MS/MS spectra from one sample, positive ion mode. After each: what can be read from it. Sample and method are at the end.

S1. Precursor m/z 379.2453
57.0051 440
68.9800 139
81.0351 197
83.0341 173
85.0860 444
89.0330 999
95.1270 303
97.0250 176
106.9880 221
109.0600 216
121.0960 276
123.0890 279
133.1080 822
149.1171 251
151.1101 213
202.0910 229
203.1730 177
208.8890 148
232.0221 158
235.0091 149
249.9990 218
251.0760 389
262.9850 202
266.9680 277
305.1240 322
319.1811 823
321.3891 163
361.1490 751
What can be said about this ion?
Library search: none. Formula: undetermined. RT = 13.9 min

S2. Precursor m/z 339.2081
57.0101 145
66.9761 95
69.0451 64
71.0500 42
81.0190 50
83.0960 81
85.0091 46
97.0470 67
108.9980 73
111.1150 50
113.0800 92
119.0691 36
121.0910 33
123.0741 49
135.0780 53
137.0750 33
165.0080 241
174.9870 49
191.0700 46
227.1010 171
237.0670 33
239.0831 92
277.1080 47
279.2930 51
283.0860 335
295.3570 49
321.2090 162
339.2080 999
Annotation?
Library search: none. Formula: undetermined. RT = 13.9 min

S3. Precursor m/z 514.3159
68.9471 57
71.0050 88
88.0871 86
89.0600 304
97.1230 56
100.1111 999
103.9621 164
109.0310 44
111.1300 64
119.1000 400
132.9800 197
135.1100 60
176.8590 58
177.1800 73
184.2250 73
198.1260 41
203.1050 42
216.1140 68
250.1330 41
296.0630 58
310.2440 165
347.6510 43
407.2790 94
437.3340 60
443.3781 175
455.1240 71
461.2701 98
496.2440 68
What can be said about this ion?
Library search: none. Formula: undetermined. RT = 13.9 min

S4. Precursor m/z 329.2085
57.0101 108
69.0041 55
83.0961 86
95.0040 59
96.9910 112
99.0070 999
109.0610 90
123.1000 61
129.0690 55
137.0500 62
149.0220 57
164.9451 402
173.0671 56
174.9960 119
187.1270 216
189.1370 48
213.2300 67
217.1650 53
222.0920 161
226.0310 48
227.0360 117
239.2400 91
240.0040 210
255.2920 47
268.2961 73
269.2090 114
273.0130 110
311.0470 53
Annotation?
Best ion formula, uncertain: C19H30NaO3+. RT = 13.9 min

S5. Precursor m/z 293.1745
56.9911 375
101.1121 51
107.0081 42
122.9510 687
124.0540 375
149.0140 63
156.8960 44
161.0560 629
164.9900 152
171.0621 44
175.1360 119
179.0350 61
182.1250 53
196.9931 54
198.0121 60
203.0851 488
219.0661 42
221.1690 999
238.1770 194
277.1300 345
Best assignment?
Best ion formula, uncertain: C17H25O4+. Another ion of the same compound would help confirm this. Much of the strong signal is not assigned to this ion. RT = 13.9 min

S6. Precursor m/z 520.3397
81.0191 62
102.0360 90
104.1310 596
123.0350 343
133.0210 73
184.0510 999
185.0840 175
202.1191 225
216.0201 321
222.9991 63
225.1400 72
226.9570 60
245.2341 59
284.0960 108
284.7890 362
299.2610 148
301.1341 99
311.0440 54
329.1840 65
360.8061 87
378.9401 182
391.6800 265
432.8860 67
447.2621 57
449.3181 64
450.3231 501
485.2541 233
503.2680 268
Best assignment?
Best ion formula, uncertain: C26H51NO7P+. RT = 13.9 min

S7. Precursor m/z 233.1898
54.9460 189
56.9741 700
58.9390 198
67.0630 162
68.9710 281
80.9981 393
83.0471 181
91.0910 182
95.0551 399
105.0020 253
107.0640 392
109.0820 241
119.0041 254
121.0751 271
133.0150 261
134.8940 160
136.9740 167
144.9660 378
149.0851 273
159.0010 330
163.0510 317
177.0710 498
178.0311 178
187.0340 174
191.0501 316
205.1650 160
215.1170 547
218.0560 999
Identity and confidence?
Best ion formula, uncertain: C16H25O+. RT = 13.9 min

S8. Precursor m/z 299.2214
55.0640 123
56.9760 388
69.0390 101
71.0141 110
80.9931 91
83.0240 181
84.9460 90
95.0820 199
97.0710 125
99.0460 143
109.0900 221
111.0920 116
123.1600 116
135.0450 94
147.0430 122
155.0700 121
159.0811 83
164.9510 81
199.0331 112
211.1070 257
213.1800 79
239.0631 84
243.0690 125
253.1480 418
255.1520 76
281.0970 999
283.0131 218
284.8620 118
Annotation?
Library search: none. Formula: undetermined. RT = 13.9 min

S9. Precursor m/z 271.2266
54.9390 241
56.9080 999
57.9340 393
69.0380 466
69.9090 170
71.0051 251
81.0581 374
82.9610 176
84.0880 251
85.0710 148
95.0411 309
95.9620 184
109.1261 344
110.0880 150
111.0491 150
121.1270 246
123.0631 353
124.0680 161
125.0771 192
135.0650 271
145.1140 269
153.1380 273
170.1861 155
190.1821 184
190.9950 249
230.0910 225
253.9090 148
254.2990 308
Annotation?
Best ion formula, uncertain: C16H31O3+. Another ion of the same compound would help confirm this. Much of the strong signal is not assigned to this ion. RT = 13.9 min

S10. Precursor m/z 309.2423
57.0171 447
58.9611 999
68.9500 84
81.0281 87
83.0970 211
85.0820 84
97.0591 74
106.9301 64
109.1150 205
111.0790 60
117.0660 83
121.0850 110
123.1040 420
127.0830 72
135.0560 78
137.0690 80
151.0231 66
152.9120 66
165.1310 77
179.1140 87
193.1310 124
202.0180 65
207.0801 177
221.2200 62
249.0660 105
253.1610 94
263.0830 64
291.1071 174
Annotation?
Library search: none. Formula: undetermined. RT = 13.9 min

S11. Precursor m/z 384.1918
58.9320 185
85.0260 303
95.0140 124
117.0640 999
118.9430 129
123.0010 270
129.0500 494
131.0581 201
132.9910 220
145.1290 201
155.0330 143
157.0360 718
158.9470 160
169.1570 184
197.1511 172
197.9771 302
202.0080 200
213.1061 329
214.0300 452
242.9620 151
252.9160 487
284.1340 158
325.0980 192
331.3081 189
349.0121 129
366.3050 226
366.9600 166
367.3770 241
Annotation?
Best ion formula, uncertain: C21H26N3O4+. RT = 13.9 min

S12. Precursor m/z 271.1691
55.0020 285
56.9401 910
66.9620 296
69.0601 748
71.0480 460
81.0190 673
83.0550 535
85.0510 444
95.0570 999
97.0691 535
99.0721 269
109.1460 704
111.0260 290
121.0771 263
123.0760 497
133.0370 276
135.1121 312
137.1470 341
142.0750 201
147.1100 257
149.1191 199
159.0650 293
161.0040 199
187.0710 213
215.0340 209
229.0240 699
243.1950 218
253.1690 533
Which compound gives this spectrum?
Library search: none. Formula: undetermined. RT = 13.9 min

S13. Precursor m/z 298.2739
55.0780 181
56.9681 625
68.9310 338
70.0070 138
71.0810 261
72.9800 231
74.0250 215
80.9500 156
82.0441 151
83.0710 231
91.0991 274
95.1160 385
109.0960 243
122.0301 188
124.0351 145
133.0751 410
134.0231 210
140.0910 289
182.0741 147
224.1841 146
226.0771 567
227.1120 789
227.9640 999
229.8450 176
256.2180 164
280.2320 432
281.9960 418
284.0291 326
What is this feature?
Best ion formula, uncertain: C18H36NO2+. Much of the strong signal is not assigned to this ion. RT = 13.9 min

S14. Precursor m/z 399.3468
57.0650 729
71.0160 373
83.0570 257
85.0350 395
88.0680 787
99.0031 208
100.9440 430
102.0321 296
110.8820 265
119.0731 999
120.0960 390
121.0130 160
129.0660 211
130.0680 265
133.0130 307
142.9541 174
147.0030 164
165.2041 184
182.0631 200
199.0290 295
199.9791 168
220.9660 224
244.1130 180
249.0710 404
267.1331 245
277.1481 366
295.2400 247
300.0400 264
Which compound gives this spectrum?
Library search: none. Formula: undetermined. RT = 13.9 min

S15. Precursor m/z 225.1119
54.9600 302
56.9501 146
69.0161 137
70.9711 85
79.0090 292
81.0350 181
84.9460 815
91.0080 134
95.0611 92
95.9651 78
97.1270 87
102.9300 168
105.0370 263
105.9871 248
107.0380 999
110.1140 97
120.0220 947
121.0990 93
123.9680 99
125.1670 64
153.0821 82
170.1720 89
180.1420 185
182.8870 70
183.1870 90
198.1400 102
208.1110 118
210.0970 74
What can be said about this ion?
The ion is C12H17O4+. A better scan would help confirm this. Much of the strong signal is not assigned to this ion. RT = 13.9 min

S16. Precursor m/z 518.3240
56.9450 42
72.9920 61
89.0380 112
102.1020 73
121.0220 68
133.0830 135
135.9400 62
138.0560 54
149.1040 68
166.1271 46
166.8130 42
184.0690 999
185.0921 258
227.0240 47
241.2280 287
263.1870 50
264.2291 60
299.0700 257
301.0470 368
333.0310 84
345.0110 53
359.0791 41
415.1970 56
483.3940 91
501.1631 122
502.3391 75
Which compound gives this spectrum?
The ion is C26H49NO7P+. A better scan would help confirm this. RT = 13.9 min

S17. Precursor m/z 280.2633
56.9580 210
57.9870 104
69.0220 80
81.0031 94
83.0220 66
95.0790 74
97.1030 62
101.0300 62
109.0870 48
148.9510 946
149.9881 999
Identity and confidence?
Best ion formula, uncertain: C18H34NO+. Another ion of the same compound would help confirm this. Much of the strong signal is not assigned to this ion. RT = 14.0 min

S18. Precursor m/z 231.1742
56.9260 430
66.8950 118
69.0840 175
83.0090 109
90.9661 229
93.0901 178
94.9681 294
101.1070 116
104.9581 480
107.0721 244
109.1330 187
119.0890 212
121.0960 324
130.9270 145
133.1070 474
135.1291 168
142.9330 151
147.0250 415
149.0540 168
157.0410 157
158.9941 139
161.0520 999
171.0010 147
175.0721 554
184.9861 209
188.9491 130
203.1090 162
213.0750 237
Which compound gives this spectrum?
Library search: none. Formula: undetermined. RT = 14.0 min

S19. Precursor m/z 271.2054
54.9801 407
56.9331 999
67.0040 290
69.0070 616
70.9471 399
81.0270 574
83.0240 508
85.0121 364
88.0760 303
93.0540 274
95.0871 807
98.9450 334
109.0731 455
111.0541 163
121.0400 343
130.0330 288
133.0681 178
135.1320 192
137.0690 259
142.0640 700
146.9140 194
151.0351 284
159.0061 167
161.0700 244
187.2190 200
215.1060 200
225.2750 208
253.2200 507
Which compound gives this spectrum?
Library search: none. Formula: undetermined. RT = 14.0 min

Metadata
Sample origin: Homo sapiens
Instrument: Orbitrap Eclipse
Material: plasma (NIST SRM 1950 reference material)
Method: MS/MS in quadrupole linear ion trap
Dataset: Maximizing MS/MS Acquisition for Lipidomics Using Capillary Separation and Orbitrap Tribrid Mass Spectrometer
